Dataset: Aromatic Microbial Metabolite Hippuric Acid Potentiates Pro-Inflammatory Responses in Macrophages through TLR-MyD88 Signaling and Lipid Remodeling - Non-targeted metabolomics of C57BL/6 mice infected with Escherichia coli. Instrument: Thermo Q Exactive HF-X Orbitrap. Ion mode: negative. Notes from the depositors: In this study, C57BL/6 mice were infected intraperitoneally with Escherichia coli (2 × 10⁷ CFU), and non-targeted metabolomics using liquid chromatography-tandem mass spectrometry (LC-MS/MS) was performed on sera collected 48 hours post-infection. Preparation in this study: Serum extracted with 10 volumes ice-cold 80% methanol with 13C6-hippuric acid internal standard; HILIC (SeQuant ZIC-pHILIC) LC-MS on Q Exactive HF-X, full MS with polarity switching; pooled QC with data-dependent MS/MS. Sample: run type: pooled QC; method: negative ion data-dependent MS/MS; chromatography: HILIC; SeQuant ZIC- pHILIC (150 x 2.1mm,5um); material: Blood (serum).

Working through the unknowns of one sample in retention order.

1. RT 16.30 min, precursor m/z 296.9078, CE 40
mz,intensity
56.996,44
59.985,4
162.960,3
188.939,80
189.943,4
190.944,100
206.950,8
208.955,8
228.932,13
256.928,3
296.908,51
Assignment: Reads as inorganic or metal-containing ion. Confidence 0.80.

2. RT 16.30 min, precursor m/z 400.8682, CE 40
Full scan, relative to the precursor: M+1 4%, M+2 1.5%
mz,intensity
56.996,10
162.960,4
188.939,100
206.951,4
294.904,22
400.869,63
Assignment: Reads as inorganic or metal-containing ion. Confidence 0.80.

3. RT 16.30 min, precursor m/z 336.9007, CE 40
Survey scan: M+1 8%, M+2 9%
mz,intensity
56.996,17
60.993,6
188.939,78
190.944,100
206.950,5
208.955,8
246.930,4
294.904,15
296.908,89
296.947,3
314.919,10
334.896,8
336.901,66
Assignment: Reads as inorganic or metal-containing ion. Confidence 0.65.

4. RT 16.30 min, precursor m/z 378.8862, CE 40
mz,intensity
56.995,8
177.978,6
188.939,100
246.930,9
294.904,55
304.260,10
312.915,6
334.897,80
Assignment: Reads as inorganic or metal-containing ion. Confidence 0.80.

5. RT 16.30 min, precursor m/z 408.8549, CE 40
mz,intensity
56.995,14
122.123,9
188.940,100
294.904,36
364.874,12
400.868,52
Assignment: Reads as inorganic or metal-containing ion. Confidence 0.80.

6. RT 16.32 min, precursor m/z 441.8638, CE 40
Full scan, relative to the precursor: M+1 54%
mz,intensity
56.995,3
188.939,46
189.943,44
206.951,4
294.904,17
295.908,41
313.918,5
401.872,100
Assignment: Reads as inorganic or metal-containing ion. Confidence 0.65.

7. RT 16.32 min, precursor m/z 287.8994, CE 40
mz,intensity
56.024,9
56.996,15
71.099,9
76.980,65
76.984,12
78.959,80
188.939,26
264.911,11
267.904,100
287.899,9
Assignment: Reads as inorganic or metal-containing ion. Confidence 0.80.

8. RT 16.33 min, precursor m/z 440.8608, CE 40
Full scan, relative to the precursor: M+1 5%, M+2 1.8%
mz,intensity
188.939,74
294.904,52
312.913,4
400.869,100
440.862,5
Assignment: Reads as inorganic or metal-containing ion. Confidence 0.80.

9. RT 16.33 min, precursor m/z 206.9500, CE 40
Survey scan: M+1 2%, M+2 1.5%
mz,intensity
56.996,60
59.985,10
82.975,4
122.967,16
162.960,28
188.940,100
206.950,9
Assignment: Reads as inorganic or metal-containing ion. Confidence 0.80.

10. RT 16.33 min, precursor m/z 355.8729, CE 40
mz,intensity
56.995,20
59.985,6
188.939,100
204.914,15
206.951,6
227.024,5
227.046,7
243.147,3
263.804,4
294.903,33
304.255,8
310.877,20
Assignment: Reads as inorganic or metal-containing ion. Confidence 0.80.

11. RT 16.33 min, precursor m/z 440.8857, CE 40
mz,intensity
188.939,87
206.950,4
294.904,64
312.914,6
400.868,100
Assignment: Reads as inorganic or metal-containing ion. Confidence 0.80. The spectrum may be mixed.

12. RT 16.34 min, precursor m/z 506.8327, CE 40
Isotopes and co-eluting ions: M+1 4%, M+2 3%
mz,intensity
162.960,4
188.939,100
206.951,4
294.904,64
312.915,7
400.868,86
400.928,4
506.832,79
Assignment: Reads as inorganic or metal-containing ion. Confidence 0.80.

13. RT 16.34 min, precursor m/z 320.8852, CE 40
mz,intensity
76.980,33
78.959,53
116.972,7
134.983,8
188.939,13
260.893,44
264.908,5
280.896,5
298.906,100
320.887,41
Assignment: Reads as inorganic or metal-containing ion. Confidence 0.80.

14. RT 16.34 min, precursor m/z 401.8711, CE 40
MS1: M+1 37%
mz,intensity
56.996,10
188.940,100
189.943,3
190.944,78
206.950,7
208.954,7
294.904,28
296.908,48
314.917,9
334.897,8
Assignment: Reads as inorganic or metal-containing ion. Confidence 0.65.

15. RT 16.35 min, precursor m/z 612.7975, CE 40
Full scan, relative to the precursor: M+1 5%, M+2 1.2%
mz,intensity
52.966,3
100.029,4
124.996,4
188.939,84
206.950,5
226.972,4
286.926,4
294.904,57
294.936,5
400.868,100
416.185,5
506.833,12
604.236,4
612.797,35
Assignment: Reads as inorganic or metal-containing ion. Confidence 0.80.

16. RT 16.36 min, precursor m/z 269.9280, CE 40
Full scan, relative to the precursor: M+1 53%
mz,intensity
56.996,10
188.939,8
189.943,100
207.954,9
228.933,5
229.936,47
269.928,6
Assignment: Reads as inorganic or metal-containing ion. Confidence 0.80.
